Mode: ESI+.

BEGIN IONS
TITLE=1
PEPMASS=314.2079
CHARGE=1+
56.050 6 C3H6N+
58.066 6 C3H8N+
69.070 7 C5H9+
70.066 13 C4H8N+
72.081 6 C4H10N+
86.097 29 C5H12N+
98.096 24 C6H12N+
112.112 20 C7H14N+
141.139 7 C8H17N2+
155.118 74 C8H15N2O+
169.134 30 C9H17N2O+
197.129 33 C10H17N2O2+
201.124 100 C9H17N2O3+
314.208 6 C15H28N3O4+ precursor
END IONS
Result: Likely formula C15H27N3O4 ([M+H]+, ion C15H28N3O4+). Confidence 0.77. Retention 4.0 min.

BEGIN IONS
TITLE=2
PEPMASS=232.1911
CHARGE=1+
57.070 6 C4H9+
70.066 11 C4H8N+
88.076 55 C4H10NO+
106.086 100 C4H12NO2+
171.138 23 C10H19O2+ (C2H7NO lost)
214.180 3
232.191 8 C12H26NO3+ precursor
END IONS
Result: Likely N,N-bis(2-hydroxyethyl)octanamide, CCCCCCCC(=O)N(CCO)CCO (C12H25NO3, [M+H]+). Confidence 0.78. Retention 8.0 min.
Possible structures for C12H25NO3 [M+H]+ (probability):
N,N-bis(2-hydroxyethyl)octanamide, CCCCCCCC(=O)N(CCO)CCO, p=0.78
not listed, p=0.22

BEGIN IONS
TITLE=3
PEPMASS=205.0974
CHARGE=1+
82.029 2
91.054 4 C7H7+
103.054 3
114.043 4
120.081 100 C8H10N+ (C3H3NO2 lost)
131.049 7 C9H7O+ (C2H6N2O lost)
132.081 21 C9H10N+ (C2H3NO2 lost)
148.076 4
158.977 2
160.076 4 C10H10NO+ (CH3NO lost)
177.102 17 C10H13N2O+ (CO lost)
181.992 5
205.098 17 C11H13N2O2+ precursor
END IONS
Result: [M+H]+ of C11H12N2O2; a weak lead is O=C1CNC(=O)C(Cc2ccccc2)N1 or something close to it. Confidence 0.58. Retention 3.9 min.
Possible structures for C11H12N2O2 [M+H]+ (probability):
O=C1CNC(=O)C(Cc2ccccc2)N1, p=0.58
not listed, p=0.42

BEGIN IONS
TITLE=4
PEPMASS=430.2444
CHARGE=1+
70.066 13 C4H8N+
81.070 21 C6H9+
84.081 10 C5H10N+ tetrahydropyridinium (piperidine type)
86.097 6 C5H12N+
87.045 4
95.086 4 C7H11+
99.044 14 C5H7O2+
102.092 12 C5H12NO+
115.039 15 C5H7O3+
123.117 41 C9H15+
159.065 51 C7H11O4+
176.092 5 C7H14NO4+
216.123 100 C10H18NO4+
430.243 7 C21H36NO8+ precursor
END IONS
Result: Likely COC(=O)CCC(=O)OCCN1C(C)(C)CC(OC(=O)CCC(=O)OC)CC1(C)C (C21H35NO8, [M+H]+). Confidence 0.76. Retention 5.4 min.
Possible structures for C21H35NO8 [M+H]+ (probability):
COC(=O)CCC(=O)OCCN1C(C)(C)CC(OC(=O)CCC(=O)OC)CC1(C)C, p=0.76
not listed, p=0.24

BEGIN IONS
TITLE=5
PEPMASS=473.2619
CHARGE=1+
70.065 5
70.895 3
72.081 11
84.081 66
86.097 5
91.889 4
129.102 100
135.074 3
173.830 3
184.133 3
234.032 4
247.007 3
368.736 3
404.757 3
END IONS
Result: Small ions: 129.102 C6H13N2O+, 86.097 C5H12N+, 84.081 C5H10N+, 72.081 C4H10N+, 70.065 C4H8N+. Retention 5.7 min.

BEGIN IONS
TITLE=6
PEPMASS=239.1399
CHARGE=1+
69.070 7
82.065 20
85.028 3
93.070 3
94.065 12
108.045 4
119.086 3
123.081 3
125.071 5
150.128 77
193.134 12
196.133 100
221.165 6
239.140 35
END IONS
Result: Candidate ion formulas, none certain: C12H19N2O3+, score 0.80. If right, neutral C12H18N2O3, [M+H]+. Under C12H19N2O3+: fragment formulas: 196.133 C11H18NO2+, 193.134 C11H17N2O+, 150.128 C10H16N+, 125.071 C6H9N2O+, 94.065 C6H8N+, 82.065 C5H8N+, 69.070 C5H9+. Neutral losses: HNCO to 196.133, CH2O2 to 193.134. Retention 7.5 min.

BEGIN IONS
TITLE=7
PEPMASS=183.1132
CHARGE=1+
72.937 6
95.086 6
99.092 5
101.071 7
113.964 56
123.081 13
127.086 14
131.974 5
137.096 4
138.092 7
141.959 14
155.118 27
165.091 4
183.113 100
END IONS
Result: Tentative composition C9H15N2O2+. Another ion of the same compound would help confirm this. Retention 5.4 min.

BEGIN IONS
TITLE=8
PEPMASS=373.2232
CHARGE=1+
95.086 14 C7H11+
107.086 7 C8H11+
109.101 49 C8H13+
119.086 39 C9H11+
121.101 9 C9H13+
123.080 7 C8H11O+
133.101 18 C10H13+
135.117 100 C10H15+
137.096 9 C9H13O+
149.132 4 C11H17+
151.149 6 C11H19+
175.148 51 C13H19+
193.159 41 C13H21O+
211.170 20 C13H23O2+
END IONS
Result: Likely formula C19H32O7 ([M+H]+, ion C19H33O7+). Confidence 0.97. Retention 6.6 min.
Possible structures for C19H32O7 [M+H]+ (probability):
CC1=CC(=O)CC(C)(C)C1CCC(C)OC1OC(CO)C(O)C(O)C1O, p=0.12
not listed, p=0.88

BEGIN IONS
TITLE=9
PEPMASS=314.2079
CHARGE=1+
56.050 9 C3H6N+
69.070 10 C5H9+
70.065 6 C4H8N+
72.081 9 C4H10N+
86.097 36 C5H12N+
98.097 22 C6H12N+
112.112 21 C7H14N+
116.071 10 C5H10NO2+
141.139 8 C8H17N2+
155.118 74 C8H15N2O+
169.134 32 C9H17N2O+
197.129 32 C10H17N2O2+
201.123 100 C9H17N2O3+
314.207 8 C15H28N3O4+ precursor
END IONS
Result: Likely formula C15H27N3O4 ([M+H]+, ion C15H28N3O4+). Confidence 0.78. Retention 4.5 min.

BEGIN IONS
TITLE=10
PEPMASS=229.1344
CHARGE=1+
67.943 1
70.065 2 C4H8N+
91.889 1
95.086 1 C7H11+
107.049 5 C7H7O+
107.086 1 C8H11+
122.084 16 C7H10N2+•
123.092 14 C7H11N2+
135.092 3 C8H11N2+ (C6H6O lost)
181.097 2
201.066 1
229.134 100 C14H17N2O+ precursor
END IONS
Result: Likely formula C14H16N2O ([M+H]+, ion C14H17N2O+). Confidence 0.88. Retention 7.8 min.
Possible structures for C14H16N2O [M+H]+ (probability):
2-(3,6-dimethylpyrazin-2-yl)-1-phenylethanol, Cc1cnc(C)c(CC(O)c2ccccc2)n1, p=0.11
not listed, p=0.89

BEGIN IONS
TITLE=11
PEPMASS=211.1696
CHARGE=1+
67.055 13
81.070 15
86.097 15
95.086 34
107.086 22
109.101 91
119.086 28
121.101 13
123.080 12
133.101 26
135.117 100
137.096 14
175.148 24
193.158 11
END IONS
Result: Neutral losses: H2O to 193.158, 2 H2O to 175.148. Small ions: 137.096 C9H13O+, 135.117 C10H15+, 123.080 C8H11O+, 121.101 C9H13+, 109.101 C8H13+, 107.086 C8H11+, 95.086 C7H11+, 81.070 C6H9+, 67.055 C5H7+. Retention 6.6 min.

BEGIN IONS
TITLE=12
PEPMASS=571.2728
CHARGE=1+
55.055 2
70.066 47 C4H8N+
72.081 31 C4H10N+
187.108 100 C8H15N2O3+
268.093 6 C11H14N3O5+
286.104 4 C11H16N3O6+
367.162 3
500.239 3
END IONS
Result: Tentative composition C24H39N6O10+. Confidence 0.64. Retention 3.8 min.

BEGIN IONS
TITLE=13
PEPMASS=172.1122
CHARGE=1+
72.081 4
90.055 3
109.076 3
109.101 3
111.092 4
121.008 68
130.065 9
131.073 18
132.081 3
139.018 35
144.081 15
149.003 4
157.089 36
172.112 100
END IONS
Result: Tentative composition C12H14N+. Retention 4.8 min.

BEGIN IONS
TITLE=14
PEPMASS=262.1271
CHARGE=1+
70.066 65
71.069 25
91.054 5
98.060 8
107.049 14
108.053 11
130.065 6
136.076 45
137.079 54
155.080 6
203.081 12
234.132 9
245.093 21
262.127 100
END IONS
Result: cyclo(tyrosyl-prolyl), O=C1NC(Cc2ccc(O)cc2)C(=O)N2CCCC12 or a close isomer (C14H16N2O3, [M+H]+). What was isolated is the M+1 isotope of that ion. Confidence 0.93. Retention 3.7 min.

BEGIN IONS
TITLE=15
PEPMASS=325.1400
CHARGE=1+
51.019 3
69.034 13 C4H5O+
71.050 9 C4H7O+
81.034 20 C5H5O+
99.044 5 C5H7O2+
191.082 100 C10H11N2O2+
214.004 4
282.094 4
307.130 30 C15H19N2O5+ (H2O lost)
325.139 11 C15H21N2O6+ precursor
END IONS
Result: Likely Quinoxalinedione + 2Methyl +, Cc1cc2[nH]c(=O)c(=O)n(CC(O)C(O)C(O)CO)c2cc1C (C15H20N2O6, [M+H]+). Confidence 0.83. Retention 4.9 min.
Possible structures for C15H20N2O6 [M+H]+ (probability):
Quinoxalinedione + 2Methyl +, Cc1cc2[nH]c(=O)c(=O)n(CC(O)C(O)C(O)CO)c2cc1C, p=0.83
not listed, p=0.17

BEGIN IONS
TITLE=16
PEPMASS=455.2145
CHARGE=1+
70.065 78 C4H8N+
72.081 42 C4H10N+
84.045 68 C4H6NO+
102.055 87 C4H8NO2+
118.086 22 C5H12NO2+
155.118 7 C8H15N2O+
159.861 5
181.097 38 C9H13N2O2+
183.113 100 C9H15N2O2+
209.092 25 C10H13N2O3+
211.108 8 C10H15N2O3+
229.119 71 C10H17N2O4+
308.160 6 C15H22N3O4+
338.136 7
END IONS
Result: Likely formula C20H30N4O8 ([M+H]+, ion C20H31N4O8+). Confidence 0.87. Retention 4.7 min.
Possible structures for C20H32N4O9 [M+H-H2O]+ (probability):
CC(C)C(NC(=O)C(CCC(=O)O)NC(=O)C1CCCN1C(=O)C(N)CCC(=O)O)C(=O)O (in silico), p=0.10
not listed, p=0.90

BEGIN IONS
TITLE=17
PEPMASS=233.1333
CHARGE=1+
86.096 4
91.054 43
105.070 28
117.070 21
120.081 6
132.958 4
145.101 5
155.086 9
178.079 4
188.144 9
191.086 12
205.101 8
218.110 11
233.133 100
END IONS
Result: Candidate ion formulas, none certain: C18H17+, score 0.75. Under C18H17+: assigned ions: 205.101 C16H13+, 191.086 C15H11+, 155.086 C12H11+, 145.101 C11H13+, 117.070 C9H9+, 105.070 C8H9+, 91.054 C7H7+. Neutral losses: C2H4 to 205.101, C3H6 to 191.086, C6H6 to 155.086. Retention 7.6 min.

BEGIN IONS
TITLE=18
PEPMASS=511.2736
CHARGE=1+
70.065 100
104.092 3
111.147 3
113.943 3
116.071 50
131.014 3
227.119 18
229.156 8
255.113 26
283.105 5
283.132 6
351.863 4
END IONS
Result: Small ions: 116.071 C5H10NO2+, 70.065 C4H8N+. Retention 8.5 min.

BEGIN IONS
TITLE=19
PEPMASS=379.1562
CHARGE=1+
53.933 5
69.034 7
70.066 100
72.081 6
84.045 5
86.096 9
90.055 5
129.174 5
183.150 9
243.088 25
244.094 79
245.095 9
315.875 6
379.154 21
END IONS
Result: Small ions: 90.055 C3H8NO2+, 86.096 C5H12N+, 72.081 C4H10N+, 70.066 C4H8N+, 69.034 C4H5O+. Retention 5.2 min.

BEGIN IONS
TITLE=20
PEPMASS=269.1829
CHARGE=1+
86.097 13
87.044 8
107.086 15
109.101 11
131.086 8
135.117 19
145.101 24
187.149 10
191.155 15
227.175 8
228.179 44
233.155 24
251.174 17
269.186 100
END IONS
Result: Small ions: 87.044 C4H7O2+, 86.097 C5H12N+. Retention 7.1 min.

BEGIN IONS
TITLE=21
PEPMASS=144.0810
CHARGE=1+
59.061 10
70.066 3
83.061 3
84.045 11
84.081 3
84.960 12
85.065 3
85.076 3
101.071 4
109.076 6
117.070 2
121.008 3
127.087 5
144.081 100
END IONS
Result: Tentative composition C10H10N+. May be an in-source fragment. Retention 3.8 min.

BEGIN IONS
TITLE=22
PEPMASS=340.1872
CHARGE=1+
70.066 66 C4H8N+
84.045 12 C4H6NO+
86.097 100 C5H12N+
132.102 55 C6H14NO2+
181.097 41 C9H13N2O2+
209.092 24 C10H13N2O3+
229.156 2
END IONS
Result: [M+H]+ of C16H25N3O5; a weak lead is CCC(C)C(NC(=O)C1CCC(=O)N1)C(=O)N1CCCC1C(=O)O or something close to it. Confidence 0.51. Retention 5.2 min.
Possible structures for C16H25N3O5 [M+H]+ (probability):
CCC(C)C(NC(=O)C1CCC(=O)N1)C(=O)N1CCCC1C(=O)O, p=0.06
CC(C)CC(NC(=O)C1CCCN1C(=O)C1CCC(=O)N1)C(=O)O (in silico), p=0.03
CCC(C)C(NC(=O)C1CCCN1C(=O)C1CCC(=O)N1)C(=O)O (in silico), p=0.03
not listed, p=0.88

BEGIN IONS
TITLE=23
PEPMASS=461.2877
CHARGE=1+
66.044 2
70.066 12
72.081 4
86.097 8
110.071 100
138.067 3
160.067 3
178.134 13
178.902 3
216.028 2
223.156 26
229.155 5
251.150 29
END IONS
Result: Candidate ion formulas, none certain: C23H37N6O4+, score 0.27. Small ions: 110.071 C5H8N3+, 86.097 C5H12N+, 70.066 C4H8N+. Retention 4.8 min.

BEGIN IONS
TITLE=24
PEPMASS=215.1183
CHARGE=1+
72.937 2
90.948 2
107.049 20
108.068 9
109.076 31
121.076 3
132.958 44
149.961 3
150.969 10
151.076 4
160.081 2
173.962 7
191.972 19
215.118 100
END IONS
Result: Likely formula C13H14N2O ([M+H]+, ion C13H15N2O+). Retention 7.4 min.

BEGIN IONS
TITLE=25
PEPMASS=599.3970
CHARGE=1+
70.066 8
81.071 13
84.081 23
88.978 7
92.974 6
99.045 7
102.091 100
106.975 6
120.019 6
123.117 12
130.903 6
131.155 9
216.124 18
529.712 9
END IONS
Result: Small ions: 123.117 C9H15+, 102.091 C5H12NO+, 99.045 C5H7O2+, 84.081 C5H10N+, 81.071 C6H9+, 70.066 C4H8N+. Retention 4.4 min.

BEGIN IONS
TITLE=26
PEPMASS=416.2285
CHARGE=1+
70.065 63 C4H8N+
71.069 17
81.070 42 C6H9+
84.081 24 C5H10N+
86.097 12 C5H12N+
99.044 9 C5H7O2+
102.091 19 C5H12NO+
115.039 9 C5H7O3+
123.117 62 C9H15+
145.049 28 C6H9O4+
159.065 56 C7H11O4+
202.107 60 C9H16NO4+
216.123 100 C10H18NO4+
416.230 13 C20H34NO8+ precursor
END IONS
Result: Tentative composition C20H34NO8+. Confidence 0.68. Retention 4.6 min.

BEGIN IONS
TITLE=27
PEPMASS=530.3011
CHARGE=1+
70.066 100 C4H8N+
72.081 3
82.890 3
86.097 6 C5H12N+
116.071 5 C5H10NO2+
120.081 15 C8H10N+
127.087 45 C6H11N2O+
133.990 3
155.081 18 C7H11N2O2+
183.149 5 C10H19N2O+
229.155 72 C11H21N2O3+
244.130 5
491.421 4
END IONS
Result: [M+H]+ of C27H39N5O6; a weak lead is CCC(C)C(NC(=O)C1CCCN1C(=O)CNC(=O)C1CCCN1C(=O)C(N)Cc1ccccc1)C(=O)O or something close to it. Confidence 0.53. Retention 6.1 min.
Possible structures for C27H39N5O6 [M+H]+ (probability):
CCC(C)C(NC(=O)C1CCCN1C(=O)CNC(=O)C1CCCN1C(=O)C(N)Cc1ccccc1)C(=O)O, p=0.40
CC(C)CC(NC(=O)C1CCCN1C(=O)CNC(=O)C1CCCN1C(=O)C(N)Cc1ccccc1)C(=O)O (in silico), p=0.04
not listed, p=0.56

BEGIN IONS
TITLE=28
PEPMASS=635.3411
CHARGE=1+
70.066 100 C4H8N+
86.097 21 C5H12N+
98.060 5 C5H8NO+
126.056 3
217.119 15 C9H17N2O4+
314.171 19 C14H24N3O5+
END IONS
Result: Tentative composition C30H47N6O9+. Confidence 0.89. Retention 5.6 min.

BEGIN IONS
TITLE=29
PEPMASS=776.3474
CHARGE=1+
70.029 19 C3H4NO+
70.066 75 C4H8N+
86.097 9 C5H12N+
134.138 10
136.076 47 C8H10NO+
159.077 17 C6H11N2O3+
203.103 100 C8H15N2O4+
229.904 8
709.995 10
END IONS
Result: Likely formula C35H49N7O13 ([M+H]+, ion C35H50N7O13+). Likely class: Polypeptides. Confidence 0.87. Retention 5.9 min.
Possible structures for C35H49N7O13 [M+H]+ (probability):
CC(C)CC(NC(=O)C1CCC(=O)N1)C(=O)NC(CC(=O)O)C(=O)NC(C)C(=O)NC(Cc1ccc(O)cc1)C(=O)N1CCCC1C(=O)NC(CO)C(=O)O (in silico), p=0.13
CCC(C)C(NC(=O)C1CCC(=O)N1)C(=O)NC(CC(=O)O)C(=O)NC(C)C(=O)NC(Cc1ccc(O)cc1)C(=O)N1CCCC1C(=O)NC(CO)C(=O)O (in silico), p=0.05
not listed, p=0.82

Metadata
Source given for the study: 818|Bacteroides thetaiotaomicron
Mass spectrometer: Q Exactive
Medium: PSB
Treatment: Fries extract
Extract: C18 SPE, methanol-water (1:1)
Method: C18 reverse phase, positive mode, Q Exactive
Time: 72 h
Data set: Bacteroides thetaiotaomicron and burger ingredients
